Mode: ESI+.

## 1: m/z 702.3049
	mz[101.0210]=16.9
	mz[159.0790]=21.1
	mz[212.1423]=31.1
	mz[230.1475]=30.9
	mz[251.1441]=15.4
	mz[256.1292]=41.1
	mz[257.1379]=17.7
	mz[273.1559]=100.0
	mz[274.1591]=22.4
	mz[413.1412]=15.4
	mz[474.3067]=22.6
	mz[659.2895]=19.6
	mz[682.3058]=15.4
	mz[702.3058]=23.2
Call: Unknown. Observed at 101 s.

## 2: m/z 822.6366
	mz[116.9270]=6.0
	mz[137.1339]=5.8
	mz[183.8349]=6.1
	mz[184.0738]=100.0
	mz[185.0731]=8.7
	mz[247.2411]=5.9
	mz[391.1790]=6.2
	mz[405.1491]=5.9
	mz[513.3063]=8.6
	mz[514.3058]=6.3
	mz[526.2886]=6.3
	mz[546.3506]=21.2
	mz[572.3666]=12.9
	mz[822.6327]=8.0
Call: Likely the lipid PC O-40:5 (C48H88NO7P, [M+H]+). Confidence 0.86. Observed at 446 s.
Annotated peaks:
- 247.2411 C18H31+
- 822.6327 C48H89NO7P+ precursor

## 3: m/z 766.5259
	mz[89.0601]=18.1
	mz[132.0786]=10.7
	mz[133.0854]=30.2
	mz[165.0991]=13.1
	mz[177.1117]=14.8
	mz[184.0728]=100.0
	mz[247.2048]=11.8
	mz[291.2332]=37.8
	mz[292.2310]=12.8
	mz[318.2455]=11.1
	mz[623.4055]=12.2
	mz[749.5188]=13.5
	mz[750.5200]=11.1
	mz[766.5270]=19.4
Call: By mass alone: 89.0601 C4H9O2+. Commonly read as 89.0601 (polyethylene glycol unit), though other structures fit. Observed at 433 s.

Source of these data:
Species: Homo sapiens
MS platform: maXis
Sample: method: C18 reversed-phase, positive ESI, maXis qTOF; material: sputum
Project: Cross Sectional CF Sputum Samples
MassIVE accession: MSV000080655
